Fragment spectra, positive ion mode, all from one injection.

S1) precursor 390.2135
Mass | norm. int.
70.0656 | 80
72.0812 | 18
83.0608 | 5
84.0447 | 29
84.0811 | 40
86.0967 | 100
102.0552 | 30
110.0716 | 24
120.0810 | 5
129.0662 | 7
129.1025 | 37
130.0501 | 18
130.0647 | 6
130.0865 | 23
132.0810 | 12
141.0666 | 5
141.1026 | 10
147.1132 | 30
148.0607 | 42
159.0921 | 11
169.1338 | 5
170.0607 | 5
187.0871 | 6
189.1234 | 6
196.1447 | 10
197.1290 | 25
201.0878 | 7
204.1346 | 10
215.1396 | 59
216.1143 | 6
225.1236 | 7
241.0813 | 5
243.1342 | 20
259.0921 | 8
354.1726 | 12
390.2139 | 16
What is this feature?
Fragments with one fitting formula: 159.0921 C10H11N2+, 147.1132 C6H15N2O2+, 141.1026 C7H13N2O+, 132.0810 C9H10N+, 130.0865 C6H12NO2+, 130.0647 C9H8N+, 130.0501 C5H8NO3+, 129.1025 C6H13N2O+, 129.0662 C5H9N2O2+, 120.0810 C8H10N+, 110.0716 C5H8N3+, 102.0552 C4H8NO2+, 86.0967 C5H12N+, 84.0811 C5H10N+, 84.0447 C4H6NO+, 83.0608 C4H7N2+, 72.0812 C4H10N+, 70.0656 C4H8N+. Commonly read as 110.0716 (histidine immonium), 86.0967 (leucine or isoleucine immonium), 84.0811 (lysine or pipecolate immonium), though other structures fit. Formula candidates: C19H28N5O4+ 0.23. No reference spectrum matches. Elutes at 30 s.

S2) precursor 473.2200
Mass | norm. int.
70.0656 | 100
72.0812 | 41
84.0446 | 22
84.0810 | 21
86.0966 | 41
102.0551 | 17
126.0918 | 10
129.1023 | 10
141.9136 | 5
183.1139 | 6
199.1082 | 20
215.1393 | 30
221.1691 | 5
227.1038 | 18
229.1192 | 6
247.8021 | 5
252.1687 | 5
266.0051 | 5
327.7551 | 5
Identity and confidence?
Fragments with one fitting formula: 126.0918 C7H12NO+, 102.0551 C4H8NO2+, 86.0966 C5H12N+, 84.0810 C5H10N+, 84.0446 C4H6NO+, 72.0812 C4H10N+, 70.0656 C4H8N+. Commonly read as 86.0966 (leucine or isoleucine immonium), 84.0810 (lysine or pipecolate immonium), 84.0446 (glutamate or glutamine fragment), though other structures fit. No formula scored well. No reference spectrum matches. Elutes at 41 s.

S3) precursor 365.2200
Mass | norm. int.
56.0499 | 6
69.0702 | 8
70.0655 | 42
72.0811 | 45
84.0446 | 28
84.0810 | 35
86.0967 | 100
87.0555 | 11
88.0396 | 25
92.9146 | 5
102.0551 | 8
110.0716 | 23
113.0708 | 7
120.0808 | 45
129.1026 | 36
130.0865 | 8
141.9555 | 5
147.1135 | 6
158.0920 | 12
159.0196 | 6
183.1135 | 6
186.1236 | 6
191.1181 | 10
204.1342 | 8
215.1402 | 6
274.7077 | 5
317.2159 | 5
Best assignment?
Fragments with one fitting formula: 158.0920 C6H12N3O2+, 130.0865 C6H12NO2+, 129.1026 C6H13N2O+, 120.0808 C8H10N+, 113.0708 C5H9N2O+, 102.0551 C4H8NO2+, 88.0396 C3H6NO2+, 87.0555 C3H7N2O+, 86.0967 C5H12N+, 84.0810 C5H10N+, 84.0446 C4H6NO+, 72.0811 C4H10N+, 70.0655 C4H8N+, 69.0702 C5H9+, 56.0499 C3H6N+. Commonly read as 120.0808 (phenylalanine immonium), 86.0967 (leucine or isoleucine immonium), 84.0810 (lysine or pipecolate immonium), though other structures fit. No formula scored well. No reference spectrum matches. Elutes at 52 s.

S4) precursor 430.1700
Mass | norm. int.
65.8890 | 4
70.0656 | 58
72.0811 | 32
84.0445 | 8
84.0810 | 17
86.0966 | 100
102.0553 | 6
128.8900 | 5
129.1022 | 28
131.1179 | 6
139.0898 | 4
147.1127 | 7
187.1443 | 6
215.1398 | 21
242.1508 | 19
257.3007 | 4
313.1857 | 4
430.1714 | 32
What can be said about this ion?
Fragments with one fitting formula: 147.1127 C6H15N2O2+, 102.0553 C4H8NO2+, 86.0966 C5H12N+, 84.0810 C5H10N+, 84.0445 C4H6NO+, 72.0811 C4H10N+, 70.0656 C4H8N+. Commonly read as 86.0966 (leucine or isoleucine immonium), 84.0810 (lysine or pipecolate immonium), 70.0656 (proline immonium), though other structures fit. No formula scored well. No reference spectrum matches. Elutes at 98 s.

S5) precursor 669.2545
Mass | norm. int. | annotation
70.0655 | 57 | C4H8N+
72.0810 | 5 | C4H10N+
74.0605 | 6 | C3H8NO+
78.9437 | 5 | 
84.0447 | 18 | C4H6NO+
84.0809 | 20 | C5H10N+
86.0968 | 32 | C5H12N+
87.0555 | 24 | C3H7N2O+
102.0553 | 20 | C4H8NO2+
110.0715 | 27 | C5H8N3+
120.0810 | 100 | C8H10N+
129.1026 | 7 | C6H13N2O+
136.0756 | 8 | C8H10NO+
169.0974 | 5 | C8H13N2O2+
186.0915 | 7 | C12H12NO+
188.9350 | 5 | 
199.0716 | 7 | 
216.0986 | 9 | C8H14N3O4+
226.0828 | 24 | C9H12N3O4+
244.0935 | 30 | C9H14N3O5+
249.1233 | 32 | C13H17N2O3+
256.0609 | 5 | 
261.0890 | 5 | 
277.1193 | 23 | 
593.7682 | 4 | 
Which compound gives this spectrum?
Best ion formula, uncertain: C26H42N6NaO11S+. Another ion of the same compound would help confirm this. Elutes at 140 s.

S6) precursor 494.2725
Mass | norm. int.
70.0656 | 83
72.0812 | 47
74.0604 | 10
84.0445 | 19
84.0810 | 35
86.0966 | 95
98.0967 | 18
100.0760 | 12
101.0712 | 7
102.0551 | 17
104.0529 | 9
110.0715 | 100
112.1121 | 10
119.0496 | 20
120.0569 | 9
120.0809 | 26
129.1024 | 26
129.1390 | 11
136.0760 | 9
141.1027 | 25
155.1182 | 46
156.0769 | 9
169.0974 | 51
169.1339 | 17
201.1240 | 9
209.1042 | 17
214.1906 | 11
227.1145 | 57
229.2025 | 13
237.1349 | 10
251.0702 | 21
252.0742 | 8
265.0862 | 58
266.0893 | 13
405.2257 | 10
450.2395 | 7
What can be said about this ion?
Fragments with one fitting formula: 169.1339 C9H17N2O+, 156.0769 C6H10N3O2+, 155.1182 C8H15N2O+, 141.1027 C7H13N2O+, 136.0760 C8H10NO+, 129.1390 C7H17N2+, 129.1024 C6H13N2O+, 120.0809 C8H10N+, 112.1121 C7H14N+, 110.0715 C5H8N3+, 102.0551 C4H8NO2+, 101.0712 C4H9N2O+, 100.0760 C5H10NO+, 98.0967 C6H12N+, 86.0966 C5H12N+, 84.0810 C5H10N+, 84.0445 C4H6NO+, 74.0604 C3H8NO+, 72.0812 C4H10N+, 70.0656 C4H8N+. Commonly read as 120.0809 (phenylalanine immonium), 110.0715 (histidine immonium), 86.0966 (leucine or isoleucine immonium), though other structures fit. No formula scored well. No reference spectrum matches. Elutes at 158 s.

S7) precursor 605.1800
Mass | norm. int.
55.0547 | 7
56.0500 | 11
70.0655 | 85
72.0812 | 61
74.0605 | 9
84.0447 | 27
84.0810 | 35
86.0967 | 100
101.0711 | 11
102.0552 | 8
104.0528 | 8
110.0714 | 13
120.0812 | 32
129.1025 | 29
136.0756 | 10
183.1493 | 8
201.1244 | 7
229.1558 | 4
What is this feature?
Fragments with one fitting formula: 129.1025 C6H13N2O+, 120.0812 C8H10N+, 110.0714 C5H8N3+, 102.0552 C4H8NO2+, 101.0711 C4H9N2O+, 86.0967 C5H12N+, 84.0810 C5H10N+, 84.0447 C4H6NO+, 74.0605 C3H8NO+, 72.0812 C4H10N+, 70.0655 C4H8N+, 56.0500 C3H6N+, 55.0547 C4H7+. Commonly read as 120.0812 (phenylalanine immonium), 86.0967 (leucine or isoleucine immonium), 84.0810 (lysine or pipecolate immonium), though other structures fit. No formula scored well. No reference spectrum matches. Elutes at 219 s.

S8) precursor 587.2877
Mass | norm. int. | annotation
70.0655 | 48 | C4H8N+
72.0812 | 34 | C4H10N+
74.0602 | 6 | C3H8NO+
84.0447 | 19 | C4H6NO+
84.0811 | 32 | C5H10N+
86.0966 | 100 | C5H12N+
88.0396 | 4 | C3H6NO2+
101.0712 | 5 | C4H9N2O+
102.0553 | 4 | C4H8NO2+
110.0716 | 6 | C5H8N3+
120.0809 | 26 | C8H10N+
129.1024 | 16 | C6H13N2O+
136.0762 | 17 | C8H10NO+
159.0922 | 5 | C10H11N2+
201.1236 | 5 | C9H17N2O3+
343.1667 | 92 | C19H23N2O4+
587.2910 | 6 | C33H39N4O6+ precursor
What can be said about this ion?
Ion C33H39N4O6+, likely [M+H]+ of C33H38N4O6; structure open. Elutes at 230 s.

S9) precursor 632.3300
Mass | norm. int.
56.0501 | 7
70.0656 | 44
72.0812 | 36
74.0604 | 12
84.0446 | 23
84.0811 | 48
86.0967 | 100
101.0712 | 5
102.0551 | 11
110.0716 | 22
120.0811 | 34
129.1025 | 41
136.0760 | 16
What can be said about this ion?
Fragments with one fitting formula: 136.0760 C8H10NO+, 129.1025 C6H13N2O+, 120.0811 C8H10N+, 102.0551 C4H8NO2+, 86.0967 C5H12N+, 84.0811 C5H10N+, 84.0446 C4H6NO+, 74.0604 C3H8NO+, 72.0812 C4H10N+, 70.0656 C4H8N+, 56.0501 C3H6N+. Commonly read as 136.0760 (tyrosine immonium), 120.0811 (phenylalanine immonium), 86.0967 (leucine or isoleucine immonium), though other structures fit. No formula scored well. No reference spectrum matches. Elutes at 241 s.

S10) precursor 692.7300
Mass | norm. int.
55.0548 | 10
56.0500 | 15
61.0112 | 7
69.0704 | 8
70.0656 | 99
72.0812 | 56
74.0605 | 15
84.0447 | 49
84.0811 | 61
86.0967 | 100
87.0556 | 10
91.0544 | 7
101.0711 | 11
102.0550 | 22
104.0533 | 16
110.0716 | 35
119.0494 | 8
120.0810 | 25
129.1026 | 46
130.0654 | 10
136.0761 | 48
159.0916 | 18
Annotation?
Formula candidates: C46H94NO2+ 0.50. If C46H94NO2+: fragment formulas: 91.0544 C7H7+, 69.0704 C5H9+, 55.0548 C4H7+. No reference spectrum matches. Elutes at 244 s.

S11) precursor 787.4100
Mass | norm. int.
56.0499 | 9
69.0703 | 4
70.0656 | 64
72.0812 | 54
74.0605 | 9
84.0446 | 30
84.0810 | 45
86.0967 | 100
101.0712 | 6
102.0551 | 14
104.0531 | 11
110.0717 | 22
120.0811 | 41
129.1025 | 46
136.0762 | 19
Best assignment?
Fragments with one fitting formula: 136.0762 C8H10NO+, 129.1025 C6H13N2O+, 120.0811 C8H10N+, 102.0551 C4H8NO2+, 101.0712 C4H9N2O+, 86.0967 C5H12N+, 84.0810 C5H10N+, 84.0446 C4H6NO+, 74.0605 C3H8NO+, 72.0812 C4H10N+, 70.0656 C4H8N+, 56.0499 C3H6N+. Commonly read as 136.0762 (tyrosine immonium), 120.0811 (phenylalanine immonium), 86.0967 (leucine or isoleucine immonium), though other structures fit. No formula scored well. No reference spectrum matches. Elutes at 248 s.

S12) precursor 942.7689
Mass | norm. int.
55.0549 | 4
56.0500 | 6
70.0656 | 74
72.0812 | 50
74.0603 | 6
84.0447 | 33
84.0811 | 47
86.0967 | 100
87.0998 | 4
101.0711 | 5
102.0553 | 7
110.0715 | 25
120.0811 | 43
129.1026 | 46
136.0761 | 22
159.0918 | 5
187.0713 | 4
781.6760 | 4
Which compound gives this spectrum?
Fragments with one fitting formula: 159.0918 C10H11N2+, 136.0761 C8H10NO+, 129.1026 C6H13N2O+, 120.0811 C8H10N+, 110.0715 C5H8N3+, 102.0553 C4H8NO2+, 101.0711 C4H9N2O+, 86.0967 C5H12N+, 84.0811 C5H10N+, 84.0447 C4H6NO+, 74.0603 C3H8NO+, 72.0812 C4H10N+, 70.0656 C4H8N+, 56.0500 C3H6N+. Commonly read as 136.0761 (tyrosine immonium), 120.0811 (phenylalanine immonium), 110.0715 (histidine immonium), though other structures fit. No formula scored well. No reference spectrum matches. Elutes at 263 s.

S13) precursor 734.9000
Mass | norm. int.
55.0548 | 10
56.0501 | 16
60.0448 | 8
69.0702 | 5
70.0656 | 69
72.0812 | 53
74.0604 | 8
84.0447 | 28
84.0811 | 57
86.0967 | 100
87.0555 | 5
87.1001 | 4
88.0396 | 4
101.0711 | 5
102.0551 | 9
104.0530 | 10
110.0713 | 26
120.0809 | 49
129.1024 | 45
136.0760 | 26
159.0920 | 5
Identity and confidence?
Fragments with one fitting formula: 159.0920 C10H11N2+, 136.0760 C8H10NO+, 129.1024 C6H13N2O+, 120.0809 C8H10N+, 110.0713 C5H8N3+, 102.0551 C4H8NO2+, 101.0711 C4H9N2O+, 87.0555 C3H7N2O+, 86.0967 C5H12N+, 84.0811 C5H10N+, 84.0447 C4H6NO+, 74.0604 C3H8NO+, 72.0812 C4H10N+, 70.0656 C4H8N+, 60.0448 C2H6NO+, 56.0501 C3H6N+, 55.0548 C4H7+. Commonly read as 136.0760 (tyrosine immonium), 120.0809 (phenylalanine immonium), 110.0713 (histidine immonium), though other structures fit. No formula scored well. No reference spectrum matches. Elutes at 277 s.

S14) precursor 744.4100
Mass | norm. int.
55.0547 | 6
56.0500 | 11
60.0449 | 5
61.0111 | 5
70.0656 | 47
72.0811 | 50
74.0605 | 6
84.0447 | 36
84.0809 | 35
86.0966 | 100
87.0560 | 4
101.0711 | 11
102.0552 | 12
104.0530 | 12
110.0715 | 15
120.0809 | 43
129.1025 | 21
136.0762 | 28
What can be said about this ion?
Fragments with one fitting formula: 136.0762 C8H10NO+, 129.1025 C6H13N2O+, 120.0809 C8H10N+, 110.0715 C5H8N3+, 102.0552 C4H8NO2+, 101.0711 C4H9N2O+, 86.0966 C5H12N+, 84.0809 C5H10N+, 84.0447 C4H6NO+, 74.0605 C3H8NO+, 72.0811 C4H10N+, 70.0656 C4H8N+, 60.0449 C2H6NO+, 56.0500 C3H6N+, 55.0547 C4H7+. Commonly read as 136.0762 (tyrosine immonium), 120.0809 (phenylalanine immonium), 86.0966 (leucine or isoleucine immonium), though other structures fit. No formula scored well. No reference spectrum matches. Elutes at 310 s.

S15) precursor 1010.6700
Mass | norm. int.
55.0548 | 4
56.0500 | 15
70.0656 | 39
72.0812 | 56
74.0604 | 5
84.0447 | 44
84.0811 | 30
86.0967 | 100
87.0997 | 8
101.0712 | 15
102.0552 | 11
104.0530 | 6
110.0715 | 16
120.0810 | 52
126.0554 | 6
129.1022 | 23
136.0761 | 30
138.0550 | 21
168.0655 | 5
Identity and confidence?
Fragments with one fitting formula: 136.0761 C8H10NO+, 126.0554 C6H8NO2+, 120.0810 C8H10N+, 110.0715 C5H8N3+, 102.0552 C4H8NO2+, 101.0712 C4H9N2O+, 86.0967 C5H12N+, 84.0811 C5H10N+, 84.0447 C4H6NO+, 74.0604 C3H8NO+, 72.0812 C4H10N+, 70.0656 C4H8N+, 56.0500 C3H6N+. Commonly read as 136.0761 (tyrosine immonium), 120.0810 (phenylalanine immonium), 110.0715 (histidine immonium), though other structures fit. No formula scored well. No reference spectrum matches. Elutes at 311 s.

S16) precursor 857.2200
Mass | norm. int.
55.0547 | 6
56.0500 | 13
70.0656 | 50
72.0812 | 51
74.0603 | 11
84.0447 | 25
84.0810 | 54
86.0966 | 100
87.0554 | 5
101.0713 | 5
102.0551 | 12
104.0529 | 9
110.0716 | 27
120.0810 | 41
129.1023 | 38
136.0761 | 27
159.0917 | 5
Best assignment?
Fragments with one fitting formula: 136.0761 C8H10NO+, 120.0810 C8H10N+, 102.0551 C4H8NO2+, 87.0554 C3H7N2O+, 86.0966 C5H12N+, 84.0810 C5H10N+, 84.0447 C4H6NO+, 74.0603 C3H8NO+, 72.0812 C4H10N+, 70.0656 C4H8N+, 56.0500 C3H6N+, 55.0547 C4H7+. Commonly read as 136.0761 (tyrosine immonium), 120.0810 (phenylalanine immonium), 86.0966 (leucine or isoleucine immonium), though other structures fit. No formula scored well. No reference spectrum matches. Elutes at 315 s.

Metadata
Species: Mus musculus
Mass spectrometer: Q Exactive
Preparation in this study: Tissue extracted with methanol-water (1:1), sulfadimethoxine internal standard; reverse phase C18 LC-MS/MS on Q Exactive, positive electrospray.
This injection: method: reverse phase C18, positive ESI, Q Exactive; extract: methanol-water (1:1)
Title: ABX 3D Mouse Plates 1-16
